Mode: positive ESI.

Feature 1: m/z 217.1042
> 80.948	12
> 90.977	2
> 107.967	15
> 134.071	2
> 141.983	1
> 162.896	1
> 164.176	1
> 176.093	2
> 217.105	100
Reads as inorganic or metal-containing ion. (p = 0.80). Eluted at 449 s.

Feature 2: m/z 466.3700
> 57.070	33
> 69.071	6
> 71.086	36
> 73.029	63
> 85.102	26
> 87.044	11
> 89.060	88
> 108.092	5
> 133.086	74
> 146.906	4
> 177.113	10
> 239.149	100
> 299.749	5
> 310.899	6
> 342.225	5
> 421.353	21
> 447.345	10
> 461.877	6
By mass alone: 89.060 C4H9O2+, 87.044 C4H7O2+, 85.102 C6H13+, 73.029 C3H5O2+, 71.086 C5H11+, 69.071 C5H9+, 57.070 C4H9+. Eluted at 452 s.

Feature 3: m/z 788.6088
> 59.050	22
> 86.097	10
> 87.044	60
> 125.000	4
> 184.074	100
By mass alone: 87.044 C4H7O2+, 86.097 C5H12N+, 59.050 C3H7O+. Eluted at 452 s.

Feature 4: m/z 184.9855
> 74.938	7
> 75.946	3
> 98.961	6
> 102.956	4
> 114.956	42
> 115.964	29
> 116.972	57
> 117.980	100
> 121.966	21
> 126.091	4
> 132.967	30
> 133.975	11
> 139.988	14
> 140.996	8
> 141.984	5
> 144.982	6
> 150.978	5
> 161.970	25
Reads as inorganic or metal-containing ion. (p = 0.80). Eluted at 454 s.

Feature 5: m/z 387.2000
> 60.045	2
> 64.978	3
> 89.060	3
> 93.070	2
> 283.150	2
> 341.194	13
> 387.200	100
Mass differences fit CH2O2 to 341.194. By mass alone: 93.070 C7H9+, 89.060 C4H9O2+, 60.045 C2H6NO+. Eluted at 454 s.

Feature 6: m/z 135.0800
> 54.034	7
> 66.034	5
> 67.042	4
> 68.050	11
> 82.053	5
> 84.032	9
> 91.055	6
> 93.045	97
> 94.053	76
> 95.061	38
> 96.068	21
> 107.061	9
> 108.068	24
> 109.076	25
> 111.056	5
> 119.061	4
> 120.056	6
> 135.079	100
Tentative composition C9H11O+. The call may need more than this one scan. Much of the strong signal is not assigned to this ion. Eluted at 455 s.

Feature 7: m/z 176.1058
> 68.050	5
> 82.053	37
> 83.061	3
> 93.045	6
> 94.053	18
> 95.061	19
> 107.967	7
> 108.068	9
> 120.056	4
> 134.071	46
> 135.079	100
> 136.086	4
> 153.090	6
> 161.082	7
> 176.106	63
No confident match or formula. Eluted at 455 s.

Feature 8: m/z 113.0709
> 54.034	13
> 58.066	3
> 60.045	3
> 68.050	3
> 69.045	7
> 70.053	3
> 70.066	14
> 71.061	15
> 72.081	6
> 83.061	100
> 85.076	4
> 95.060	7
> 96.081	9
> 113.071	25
C5H9N2O+; most likely C5H8N2O as [M+H]+. No structure assigned. (p = 0.78). Eluted at 455 s.
Fragment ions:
113.071 C5H9N2O+ (precursor)
95.060 C5H7N2+ (H2O lost)
85.076 C4H9N2+ (CO lost)
83.061 C4H7N2+ (CH2O lost)
71.061 C3H7N2+ (C2H2O lost)
70.066 C4H8N+ (HNCO lost)
69.045 C3H5N2+ (C2H4O lost)
54.034 C3H4N+ (C2H5NO lost)

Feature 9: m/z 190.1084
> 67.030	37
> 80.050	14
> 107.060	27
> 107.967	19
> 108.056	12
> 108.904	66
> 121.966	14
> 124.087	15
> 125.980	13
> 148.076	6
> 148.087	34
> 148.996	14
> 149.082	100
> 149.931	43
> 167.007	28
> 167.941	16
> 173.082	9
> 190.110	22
The ion is C9H12N5+. This scan alone may not settle the call. (p = 0.98). Eluted at 455 s.
Fragment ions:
190.110 C9H12N5+ (precursor)
173.082 C9H9N4+ (NH3 lost)
149.082 C7H9N4+ (C2H3N lost)
148.087 C8H10N3+ (CH2N2 lost)
124.087 C6H10N3+ (C3H2N2 lost)
108.056 C5H6N3+ (C4H6N2 lost)
107.060 C6H7N2+ (C3H5N3 lost)
80.050 C5H6N+
67.030 C3H3N2+

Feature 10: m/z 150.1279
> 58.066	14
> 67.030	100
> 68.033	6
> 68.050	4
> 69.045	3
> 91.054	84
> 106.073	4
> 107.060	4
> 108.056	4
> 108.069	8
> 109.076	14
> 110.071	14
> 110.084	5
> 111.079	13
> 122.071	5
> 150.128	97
The ion is C10H16N+. Eluted at 457 s.

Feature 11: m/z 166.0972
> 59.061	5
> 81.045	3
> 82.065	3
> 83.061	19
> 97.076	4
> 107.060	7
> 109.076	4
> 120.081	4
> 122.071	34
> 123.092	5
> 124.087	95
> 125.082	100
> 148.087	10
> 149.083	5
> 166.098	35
C8H12N3O+; most likely C8H11N3O as [M+H]+. No structure assigned. (p = 0.88). Eluted at 457 s.
Candidates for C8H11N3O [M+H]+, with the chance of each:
N-(2,5-dimethylpyrimidin-4-yl)acetamide, CC(=O)Nc1nc(C)ncc1C (in silico): 0.09
CC(=O)Nc1cnc(C)nc1C (in silico): 0.04
CC(=O)Nc1nc(C)cnc1C (in silico): 0.04
none of these: 0.83
Fragment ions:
166.098 C8H12N3O+ (precursor)
148.087 C8H10N3+ (H2O lost)
124.087 C6H10N3+ (C2H2O lost)
123.092 C7H11N2+ (HNCO lost)
122.071 C6H8N3+ (C2H4O lost)
107.060 C6H7N2+ (C2H5NO lost)
83.061 C4H7N2+ (C4H5NO lost)
59.061 C2H7N2+

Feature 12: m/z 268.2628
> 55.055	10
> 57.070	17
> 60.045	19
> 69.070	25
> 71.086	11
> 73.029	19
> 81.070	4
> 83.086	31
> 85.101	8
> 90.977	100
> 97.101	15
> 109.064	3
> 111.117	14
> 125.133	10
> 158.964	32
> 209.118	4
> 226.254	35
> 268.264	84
Tentative composition C17H34NO+. (p = 0.80). Eluted at 458 s.
Candidates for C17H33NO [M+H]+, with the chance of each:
N-[(E)-pentadec-2-enyl]acetamide, CCCCCCCCCCCCC=CCNC(C)=O: 0.37
none of these: 0.63
Fragment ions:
268.264 C17H34NO+ (precursor)
226.254 C15H32N+ (C2H2O lost)
125.133 C9H17+
111.117 C8H15+
97.101 C7H13+
85.101 C6H13+
83.086 C6H11+
71.086 C5H11+
69.070 C5H9+
60.045 C2H6NO+
57.070 C4H9+
55.055 C4H7+

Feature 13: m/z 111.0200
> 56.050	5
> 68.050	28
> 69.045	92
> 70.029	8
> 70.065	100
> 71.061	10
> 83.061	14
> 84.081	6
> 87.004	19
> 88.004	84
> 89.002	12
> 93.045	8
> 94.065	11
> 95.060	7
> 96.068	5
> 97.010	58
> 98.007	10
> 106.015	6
No confident match or formula. Eluted at 459 s.

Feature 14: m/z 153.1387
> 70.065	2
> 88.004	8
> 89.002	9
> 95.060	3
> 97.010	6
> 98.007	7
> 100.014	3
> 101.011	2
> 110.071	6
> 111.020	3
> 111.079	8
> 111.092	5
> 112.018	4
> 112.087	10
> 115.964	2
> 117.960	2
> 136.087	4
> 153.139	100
The ion is C9H17N2+. This scan alone may not settle the call. Eluted at 459 s.

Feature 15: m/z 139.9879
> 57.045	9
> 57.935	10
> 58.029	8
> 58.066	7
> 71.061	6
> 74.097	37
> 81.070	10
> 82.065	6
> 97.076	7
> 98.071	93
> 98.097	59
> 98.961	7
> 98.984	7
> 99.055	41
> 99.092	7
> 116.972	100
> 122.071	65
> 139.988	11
Reads as inorganic or metal-containing ion. This scan alone may not settle the call. (p = 0.78). Eluted at 460 s.

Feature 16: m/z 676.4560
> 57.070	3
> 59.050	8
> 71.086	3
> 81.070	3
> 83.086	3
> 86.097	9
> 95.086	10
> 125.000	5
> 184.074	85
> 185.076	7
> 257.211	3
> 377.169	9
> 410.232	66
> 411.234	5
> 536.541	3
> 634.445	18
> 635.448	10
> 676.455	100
Tentative composition C35H67NO9P+. Class: Glycerophospholipids. (p = 0.57). Eluted at 460 s.
Fragment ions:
676.455 C35H67NO9P+ (precursor)
634.445 C33H65NO8P+ (C2H2O lost)
410.232 C18H37NO7P+
184.074 C5H15NO4P+
125.000 C2H6O4P+
95.086 C7H11+
86.097 C5H12N+
59.050 C3H7O+

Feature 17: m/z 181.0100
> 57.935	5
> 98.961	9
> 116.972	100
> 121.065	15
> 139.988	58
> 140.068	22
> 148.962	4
Reads as inorganic or metal-containing ion. (p = 0.80). Eluted at 460 s.

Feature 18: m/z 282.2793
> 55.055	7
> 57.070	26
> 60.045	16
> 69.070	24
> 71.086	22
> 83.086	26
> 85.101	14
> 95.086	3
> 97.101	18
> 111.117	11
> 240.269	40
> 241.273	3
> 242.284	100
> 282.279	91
Tentative composition C18H36NO+. (p = 0.61). Eluted at 461 s.
Candidates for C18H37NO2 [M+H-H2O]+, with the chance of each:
N-[(2S,3R)-3-hydroxyhexadecan-2-yl]acetamide, CCCCCCCCCCCCCC(O)C(C)NC(C)=O: 0.13
N-(16-hydroxyhexadecyl)acetamide, CC(=O)NCCCCCCCCCCCCCCCCO: 0.05
N-(1-hydroxyhexadecan-2-yl)acetamide, CCCCCCCCCCCCCCC(CO)NC(C)=O: 0.03
none of these: 0.79
Fragment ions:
282.279 C18H36NO+ (precursor)
240.269 C16H34N+ (C2H2O lost)
111.117 C8H15+
97.101 C7H13+
85.101 C6H13+
83.086 C6H11+
71.086 C5H11+
69.070 C5H9+
60.045 C2H6NO+
57.070 C4H9+
55.055 C4H7+

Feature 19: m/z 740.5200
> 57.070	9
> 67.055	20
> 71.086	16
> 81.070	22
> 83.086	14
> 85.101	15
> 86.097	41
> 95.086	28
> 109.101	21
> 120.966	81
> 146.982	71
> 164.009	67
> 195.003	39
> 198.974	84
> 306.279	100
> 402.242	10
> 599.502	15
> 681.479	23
Tentative composition C39H76NNaO8P+. Class: Glycerophospholipids. (p = 0.75). Eluted at 461 s.
Fragment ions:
681.479 C37H71NaO7P+ (C2H5NO lost)
599.502 C37H68NaO4+
195.003 C3H9NaO6P+
164.009 C2H8NNaO4P+
146.982 C2H5NaO4P+
109.101 C8H13+
95.086 C7H11+
86.097 C5H12N+
85.101 C6H13+
83.086 C6H11+
81.070 C6H9+
71.086 C5H11+
67.055 C5H7+
57.070 C4H9+

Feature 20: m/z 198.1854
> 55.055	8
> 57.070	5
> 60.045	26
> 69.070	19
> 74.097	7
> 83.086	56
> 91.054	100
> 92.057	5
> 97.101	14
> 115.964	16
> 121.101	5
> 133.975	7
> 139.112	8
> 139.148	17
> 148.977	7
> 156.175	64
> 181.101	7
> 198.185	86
C12H24NO+; most likely C12H23NO as [M+H]+. No structure assigned. (p = 0.86). Eluted at 462 s.
Fragment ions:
198.185 C12H24NO+ (precursor)
156.175 C10H22N+ (C2H2O lost)
139.148 C10H19+ (C2H5NO lost)
139.112 C9H15O+ (C3H9N lost)
97.101 C7H13+
91.054 C7H7+
83.086 C6H11+
74.097 C4H12N+
69.070 C5H9+
60.045 C2H6NO+
57.070 C4H9+
55.055 C4H7+

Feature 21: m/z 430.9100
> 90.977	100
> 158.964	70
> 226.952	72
Reads as inorganic or metal-containing ion. (p = 0.80). Eluted at 462 s.

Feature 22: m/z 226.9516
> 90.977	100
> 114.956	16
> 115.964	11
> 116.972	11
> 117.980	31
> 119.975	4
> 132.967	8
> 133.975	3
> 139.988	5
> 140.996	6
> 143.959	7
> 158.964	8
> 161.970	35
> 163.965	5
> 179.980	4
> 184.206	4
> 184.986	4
Reads as inorganic or metal-containing ion. (p = 0.80). Eluted at 462 s.

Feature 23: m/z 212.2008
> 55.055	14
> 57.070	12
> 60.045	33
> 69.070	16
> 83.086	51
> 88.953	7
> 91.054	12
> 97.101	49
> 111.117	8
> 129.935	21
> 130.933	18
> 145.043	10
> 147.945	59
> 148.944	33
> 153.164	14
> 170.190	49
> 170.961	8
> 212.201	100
C13H26NO+; most likely C13H25NO as [M+H]+. No structure assigned. (p = 0.70). Eluted at 463 s.
Fragment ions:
212.201 C13H26NO+ (precursor)
170.190 C11H24N+ (C2H2O lost)
153.164 C11H21+ (C2H5NO lost)
111.117 C8H15+
97.101 C7H13+
91.054 C7H7+
83.086 C6H11+
69.070 C5H9+
60.045 C2H6NO+
57.070 C4H9+
55.055 C4H7+

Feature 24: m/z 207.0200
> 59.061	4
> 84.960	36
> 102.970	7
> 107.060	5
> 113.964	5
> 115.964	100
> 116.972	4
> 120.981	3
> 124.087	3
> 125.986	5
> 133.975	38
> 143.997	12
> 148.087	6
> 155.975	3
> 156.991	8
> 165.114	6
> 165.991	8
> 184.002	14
Reads as inorganic or metal-containing ion. (p = 0.80). Eluted at 463 s.

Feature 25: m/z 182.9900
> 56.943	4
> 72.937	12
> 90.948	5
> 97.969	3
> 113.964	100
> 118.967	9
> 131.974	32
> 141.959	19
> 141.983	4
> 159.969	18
Reads as inorganic or metal-containing ion. (p = 0.80). Eluted at 463 s.

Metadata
MS platform: Q Exactive
Method: C18 positive ESI, Q Exactive
Run type: blank
Title: Amerindians UrbanizationGradient
